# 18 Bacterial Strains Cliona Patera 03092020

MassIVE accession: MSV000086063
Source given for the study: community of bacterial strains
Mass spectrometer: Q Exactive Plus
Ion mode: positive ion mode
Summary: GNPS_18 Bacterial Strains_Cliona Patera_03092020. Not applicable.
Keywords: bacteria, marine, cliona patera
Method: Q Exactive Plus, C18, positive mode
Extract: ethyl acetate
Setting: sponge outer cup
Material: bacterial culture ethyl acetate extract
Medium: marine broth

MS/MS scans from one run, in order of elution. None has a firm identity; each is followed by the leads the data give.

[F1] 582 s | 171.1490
{55.0545, 10%} [C4H7+] {57.0701, 3%} {58.0653, 4%} [C3H8N+] {69.0700, 9%} [C5H9+] {70.0652, 2%} {72.0444, 58%} [C3H6NO+ loss of C6H13N] {72.0809, 5%} [C4H10N+ loss of C5H9NO] {83.0855, 16%} [C6H11+ loss of C3H8N2O] {84.0444, 18%} [C4H6NO+ loss of C5H13N] {86.0601, 16%} [C4H8NO+ loss of C5H11N] {86.0965, 20%} [C5H12N+ loss of C4H7NO] {87.0555, 4%} [C3H7N2O+ loss of C6H12] {89.0710, 67%} [C3H9N2O+ loss of C6H10] {94.0606, 2%} {97.0651, 7%} [C6H9O+ loss of C3H10N2] {98.0963, 6%} [C6H12N+ loss of C3H7NO] {114.0550, 28%} {114.0914, 11%} [C6H12NO+ loss of C3H7N] {125.0708, 6%} {126.0549, 20%} {126.0915, 15%} [C7H12NO+ loss of C2H7N] {130.0499, 18%} {143.0818, 2%} {143.1182, 5%} [C7H15N2O+ loss of C2H4] {153.0659, 2%} {153.1273, 2%} {154.0503, 3%} {171.1493, 100%} [C9H19N2O+ (precursor)]
Best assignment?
Likely formula C9H18N2O ([M+H]+, ion C9H19N2O+).
Ranked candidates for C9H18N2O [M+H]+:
3-Cyclohexyl-1,1-dimethylurea, CN(C)C(=O)NC1CCCCC1 42%
not listed 58%

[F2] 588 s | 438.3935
{57.0702, 3%} {69.0699, 6%} [C5H9+] {81.0699, 5%} [C6H9+] {86.0964, 100%} [C5H12N+] {95.0856, 6%} [C7H11+] {160.1333, 38%} [C8H18NO2+] {420.3918, 14%}
Identity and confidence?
A weak lead: FA 21:1 amide of leucine, C27H51NO3, [M+H]+.

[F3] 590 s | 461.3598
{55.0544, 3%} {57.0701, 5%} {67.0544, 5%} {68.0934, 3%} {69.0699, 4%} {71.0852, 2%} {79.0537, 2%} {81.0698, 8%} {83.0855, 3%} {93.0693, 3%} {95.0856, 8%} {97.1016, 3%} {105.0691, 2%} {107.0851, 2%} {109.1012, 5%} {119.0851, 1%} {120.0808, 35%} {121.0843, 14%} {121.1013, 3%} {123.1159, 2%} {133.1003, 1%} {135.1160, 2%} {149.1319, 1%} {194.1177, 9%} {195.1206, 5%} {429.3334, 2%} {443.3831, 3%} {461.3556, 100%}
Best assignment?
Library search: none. No formula scored well. By mass alone: 121.1013 C9H13+, 120.0808 C8H10N+, 109.1012 C8H13+, 107.0851 C8H11+, 105.0691 C8H9+, 97.1016 C7H13+, 95.0856 C7H11+, 93.0693 C7H9+, 83.0855 C6H11+, 81.0698 C6H9+, 79.0537 C6H7+, 71.0852 C5H11+, 69.0699 C5H9+, 67.0544 C5H7+, 57.0701 C4H9+, 55.0544 C4H7+.

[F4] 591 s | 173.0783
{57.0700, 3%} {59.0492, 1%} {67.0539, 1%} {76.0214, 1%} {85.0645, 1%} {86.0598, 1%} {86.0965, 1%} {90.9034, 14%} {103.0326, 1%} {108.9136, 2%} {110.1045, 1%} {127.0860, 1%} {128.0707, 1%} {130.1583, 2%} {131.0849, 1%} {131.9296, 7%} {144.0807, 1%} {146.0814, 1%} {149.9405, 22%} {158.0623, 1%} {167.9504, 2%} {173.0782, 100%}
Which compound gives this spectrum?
Best ion formula, uncertain: C6H14NaO4+.

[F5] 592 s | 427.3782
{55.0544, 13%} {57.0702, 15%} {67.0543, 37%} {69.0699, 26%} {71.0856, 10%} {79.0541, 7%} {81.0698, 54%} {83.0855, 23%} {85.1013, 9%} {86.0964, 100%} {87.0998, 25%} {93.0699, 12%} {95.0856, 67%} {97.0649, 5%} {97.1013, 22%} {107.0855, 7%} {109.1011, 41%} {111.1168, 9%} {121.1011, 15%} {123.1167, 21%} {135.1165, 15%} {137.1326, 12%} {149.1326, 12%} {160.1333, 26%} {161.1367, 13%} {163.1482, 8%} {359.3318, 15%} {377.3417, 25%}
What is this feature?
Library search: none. No formula scored well. By mass alone: 163.1482 C12H19+, 149.1326 C11H17+, 137.1326 C10H17+, 135.1165 C10H15+, 123.1167 C9H15+, 121.1011 C9H13+, 111.1168 C8H15+, 109.1011 C8H13+, 107.0855 C8H11+, 97.1013 C7H13+, 95.0856 C7H11+, 93.0699 C7H9+, 86.0964 C5H12N+, 85.1013 C6H13+, 83.0855 C6H11+, 81.0698 C6H9+, 79.0541 C6H7+, 71.0856 C5H11+, 69.0699 C5H9+, 67.0543 C5H7+, 57.0702 C4H9+, 55.0544 C4H7+.

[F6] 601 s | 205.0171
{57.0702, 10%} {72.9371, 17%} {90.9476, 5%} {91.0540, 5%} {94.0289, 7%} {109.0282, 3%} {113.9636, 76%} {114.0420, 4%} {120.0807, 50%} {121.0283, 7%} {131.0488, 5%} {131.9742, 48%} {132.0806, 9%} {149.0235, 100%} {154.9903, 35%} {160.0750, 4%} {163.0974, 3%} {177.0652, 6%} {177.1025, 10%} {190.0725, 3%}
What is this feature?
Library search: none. No formula scored well.

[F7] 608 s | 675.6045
{69.0699, 4%} {70.0651, 42%} [C4H8N+] {81.0699, 3%} {83.0856, 3%} {95.0854, 3%} {97.0761, 3%} {97.1012, 3%} {115.0865, 100%} [C5H11N2O+] {141.0658, 4%} {361.3213, 7%} [C23H41N2O+] {379.3321, 18%} [C23H43N2O2+] {397.3427, 6%} [C23H45N2O3+]
Which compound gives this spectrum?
Best ion formula, uncertain: C42H79N2O4+. This ion alone may not settle the call.

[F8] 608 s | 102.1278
{56.0497, 1%} {57.0700, 1%} [C4H9+ loss of C2H7N] {58.0654, 7%} [C3H8N+ loss of C3H8] {59.0606, 2%} {60.0447, 1%} {60.0640, 2%} {72.0808, 3%} [C4H10N+ loss of C2H6] {74.0600, 1%} {74.0964, 16%} [C4H12N+ loss of C2H4] {84.0444, 11%} {85.0285, 1%} {102.1279, 100%} [C6H16N+ (precursor)]
Annotation?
[M+H]+ of C6H15N, probably Triethylamine, CCN(CC)CC. Likely class: Organonitrogen compounds.
Ranked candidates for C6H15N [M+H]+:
Triethylamine, CCN(CC)CC 80%
not listed 20%

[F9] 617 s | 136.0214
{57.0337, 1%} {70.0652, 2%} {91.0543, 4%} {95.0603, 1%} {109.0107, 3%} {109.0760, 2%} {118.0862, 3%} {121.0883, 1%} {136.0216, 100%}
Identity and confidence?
Best ion formula, uncertain: C7H6NS+.

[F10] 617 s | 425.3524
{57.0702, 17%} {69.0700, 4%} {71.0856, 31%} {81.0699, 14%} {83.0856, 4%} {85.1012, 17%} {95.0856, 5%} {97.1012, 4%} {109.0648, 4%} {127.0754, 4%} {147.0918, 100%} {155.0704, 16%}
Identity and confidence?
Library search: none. Formula candidates: C28H45N2O+ (score 0.30, explains 85%). By mass alone: 147.0918 C9H11N2+, 95.0856 C7H11+, 85.1012 C6H13+, 81.0699 C6H9+, 71.0856 C5H11+, 57.0702 C4H9+.

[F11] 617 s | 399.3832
{55.0545, 41%} [C4H7+] {57.0702, 100%} [C4H9+] {67.0543, 29%} [C5H7+] {69.0700, 93%} [C5H9+] {71.0856, 82%} [C5H11+] {79.0543, 10%} [C6H7+] {81.0699, 60%} [C6H9+] {83.0855, 71%} [C6H11+] {85.1013, 53%} [C6H13+] {93.0701, 23%} [C7H9+] {95.0857, 59%} [C7H11+] {97.0651, 17%} [C6H9O+] {97.1013, 50%} [C7H13+] {107.0855, 32%} [C8H11+] {109.1013, 33%} [C8H13+] {111.0804, 18%} [C7H11O+] {111.1168, 24%} [C8H15+] {121.1012, 41%} [C9H13+] {123.1169, 19%} [C9H15+] {125.0963, 16%} [C8H13O+] {135.1168, 38%} [C10H15+] {139.1115, 19%} [C9H15O+] {149.1329, 29%} [C11H17+] {153.1280, 11%} [C10H17O+] {163.1482, 18%} [C12H19+] {167.1434, 10%} [C11H19O+] {331.3357, 18%} [C24H43+ loss of CH8O3] {349.3477, 14%} [C24H45O+ loss of CH6O2]
Annotation?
Likely formula C25H50O3 ([M+H]+, ion C25H51O3+). Likely class: Fatty Acyls.
Ranked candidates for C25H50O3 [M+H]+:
methyl 16-hydroxytetracosanoate, CCCCCCCCC(O)CCCCCCCCCCCCCCC(=O)OC 5%
methyl 13-hydroxytetracosanoate, CCCCCCCCCCCC(O)CCCCCCCCCCCC(=O)OC 4%
methyl 15-hydroxytetracosanoate, CCCCCCCCCC(O)CCCCCCCCCCCCCC(=O)OC 3%
methyl 10-hydroxytetracosanoate, CCCCCCCCCCCCCCC(O)CCCCCCCCC(=O)OC 3%
not listed 85%

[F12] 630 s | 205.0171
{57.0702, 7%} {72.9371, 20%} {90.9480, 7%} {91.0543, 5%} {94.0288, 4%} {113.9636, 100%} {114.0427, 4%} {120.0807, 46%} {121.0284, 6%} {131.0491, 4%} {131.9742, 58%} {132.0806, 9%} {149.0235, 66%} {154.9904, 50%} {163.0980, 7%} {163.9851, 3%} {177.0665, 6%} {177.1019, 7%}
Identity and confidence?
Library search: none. No formula scored well.

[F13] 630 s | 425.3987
{55.0545, 26%} [C4H7+] {57.0701, 55%} [C4H9+] {67.0543, 25%} [C5H7+] {69.0699, 61%} [C5H9+] {71.0856, 74%} [C5H11+] {81.0698, 100%} [C6H9+] {83.0855, 49%} [C6H11+] {85.0647, 7%} [C5H9O+] {85.1012, 43%} [C6H13+] {93.0699, 7%} [C7H9+] {95.0856, 63%} [C7H11+] {97.1013, 46%} [C7H13+] {107.0857, 7%} [C8H11+] {109.0647, 17%} [C7H9O+] {109.1011, 43%} [C8H13+] {111.1168, 28%} [C8H15+] {121.1010, 7%} [C9H13+] {123.1167, 20%} [C9H15+] {125.1330, 7%} [C9H17+] {127.0753, 18%} [C7H11O2+] {135.1168, 10%} [C10H15+] {137.1323, 13%} [C10H17+] {149.1325, 6%} [C11H17+] {151.1481, 8%} [C11H19+] {155.0704, 57%} {165.1634, 6%} [C12H21+] {173.0810, 5%} {375.3643, 13%} [C26H47O+ loss of CH6O2]
What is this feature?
Likely formula C27H52O3 ([M+H]+, ion C27H53O3+).

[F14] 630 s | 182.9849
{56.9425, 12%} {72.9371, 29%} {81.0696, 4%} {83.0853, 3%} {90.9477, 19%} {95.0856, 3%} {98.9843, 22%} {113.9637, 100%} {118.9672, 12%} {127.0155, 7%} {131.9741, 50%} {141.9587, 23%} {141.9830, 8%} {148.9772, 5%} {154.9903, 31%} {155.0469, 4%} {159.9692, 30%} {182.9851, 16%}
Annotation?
Likely inorganic or metal-containing ion.

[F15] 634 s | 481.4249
{55.0545, 12%} [C4H7+] {57.0702, 13%} [C4H9+] {67.0543, 15%} [C5H7+] {69.0699, 23%} [C5H9+] {71.0856, 9%} [C5H11+] {79.0542, 8%} [C6H7+] {81.0698, 28%} [C6H9+] {83.0855, 20%} [C6H11+] {85.1011, 6%} [C6H13+] {93.0700, 14%} [C7H9+] {95.0856, 33%} [C7H11+] {97.0649, 6%} [C6H9O+] {97.1012, 18%} [C7H13+] {105.0700, 4%} [C8H9+] {107.0856, 12%} [C8H11+] {109.1012, 18%} [C8H13+] {111.1167, 8%} [C8H15+] {121.1011, 15%} [C9H13+] {123.1167, 10%} [C9H15+] {133.1012, 5%} [C10H13+] {135.1167, 10%} [C10H15+] {137.1326, 5%} [C10H17+] {147.1167, 5%} [C11H15+] {149.1328, 8%} [C11H17+] {163.1479, 5%} [C12H19+] {403.3933, 34%} [C28H51O+ loss of C2H6O3] {413.3797, 6%} [C29H49O+ loss of CH8O3] {431.3883, 100%} [C29H51O2+ loss of CH6O2]
Identity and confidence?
A weak lead: FA 29:2;O2 methyl ester, C30H56O4, [M+H]+.

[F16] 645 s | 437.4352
{55.0545, 51%} [C4H7+] {57.0337, 13%} [C3H5O+] {57.0702, 82%} [C4H9+] {67.0543, 43%} [C5H7+] {69.0699, 100%} [C5H9+] {71.0492, 15%} [C4H7O+] {71.0856, 42%} [C5H11+] {81.0699, 80%} [C6H9+] {83.0855, 81%} [C6H11+] {85.0648, 26%} [C5H9O+] {85.1011, 23%} [C6H13+] {93.0699, 19%} [C7H9+] {95.0856, 100%} [C7H11+] {97.1012, 71%} [C7H13+] {99.0806, 14%} [C6H11O+] {107.0855, 13%} [C8H11+] {109.1011, 59%} [C8H13+] {111.1168, 37%} [C8H15+] {113.0958, 9%} [C7H13O+] {121.1011, 19%} [C9H13+] {123.1167, 36%} [C9H15+] {125.1322, 10%} [C9H17+] {135.1164, 14%} [C10H15+] {137.1325, 20%} [C10H17+] {151.1480, 10%} [C11H19+] {165.1636, 8%} [C12H21+] {419.3865, 9%} {437.4348, 89%} [C29H57O2+ (precursor)]
Which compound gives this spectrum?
Composition C29H57O2+; not identified further. This scan alone may not settle the call.

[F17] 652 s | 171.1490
{55.0545, 8%} [C4H7+] {58.0654, 6%} [C3H8N+] {72.0444, 52%} [C3H6NO+ loss of C6H13N] {83.0855, 15%} [C6H11+ loss of C3H8N2O] {84.0444, 4%} [C4H6NO+ loss of C5H13N] {86.0600, 3%} [C4H8NO+ loss of C5H11N] {86.0964, 3%} [C5H12N+ loss of C4H7NO] {89.0710, 61%} [C3H9N2O+ loss of C6H10] {92.0495, 2%} {93.0579, 4%} {94.0606, 3%} {114.0549, 9%} {114.0917, 3%} [C6H12NO+ loss of C3H7N] {125.0707, 2%} {126.0546, 2%} {126.0913, 2%} {130.0501, 4%} {171.1492, 100%} [C9H19N2O+ (precursor)]
Best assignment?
Likely formula C9H18N2O ([M+H]+, ion C9H19N2O+).
Ranked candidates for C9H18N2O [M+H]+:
3-Cyclohexyl-1,1-dimethylurea, CN(C)C(=O)NC1CCCCC1 32%
not listed 68%

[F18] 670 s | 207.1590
{55.0546, 15%} [C4H7+] {57.0702, 29%} [C4H9+ (*CCCC)] {59.0494, 14%} [C3H7O+] {73.0648, 83%} [C4H9O+ (*OCCCC)] {83.0604, 29%} {83.0854, 8%} [C6H11+] {84.0443, 7%} {89.0598, 100%} [C4H9O2+ (*CCOCCO)] {101.0962, 13%} [C6H13O+ (*CCOCCCC)] {107.0604, 6%} {107.0704, 5%} [C4H11O3+ (*OCCOCCO)] {115.9641, 27%} {116.9718, 4%} {124.0870, 33%} {125.0710, 7%} {130.0863, 7%} {133.0858, 14%} [C6H13O3+ (*CCOCCOCCO)] {133.9749, 9%} {142.1240, 3%} {145.1224, 4%} {148.0871, 38%} {149.0711, 8%} {151.0967, 11%} [C6H15O4+ (*OCCOCCOCCO)] {156.9905, 7%} {165.1136, 93%} {166.0975, 30%} {184.0013, 5%} {190.0978, 14%}
Which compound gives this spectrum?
[M+H]+ of C10H22O4, probably Triethylene glycol monobutyl ether, CCCCOCCOCCOCCO. Likely class: Organooxygen compounds.
Ranked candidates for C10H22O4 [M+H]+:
Triethylene glycol monobutyl ether, CCCCOCCOCCOCCO 71%
not listed 29%

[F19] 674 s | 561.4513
{57.0702, 100%} [C4H9+] {71.0856, 11%} [C5H11+] {85.1013, 6%} [C6H13+] {101.0235, 6%} [C4H5O3+] {151.0391, 8%} [C8H7O3+] {169.0496, 5%} [C8H9O4+] {179.1066, 7%} [C11H15O2+] {189.0910, 4%} {189.1273, 6%} [C13H17O+] {203.1435, 5%} [C14H19O+] {207.1017, 47%} [C12H15O3+] {209.1537, 4%} {225.1126, 11%} [C12H17O4+] {231.1382, 25%} [C15H19O2+] {235.0967, 7%} [C13H15O4+] {249.1487, 14%} [C15H21O3+] {263.1641, 5%} [C16H23O3+] {291.1592, 20%} [C17H23O4+] {477.3935, 5%} [C30H53O4+ loss of C5H8O] {561.4476, 16%} [C35H61O5+ (precursor)]
Annotation?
Likely formula C35H60O5 ([M+H]+, ion C35H61O5+).
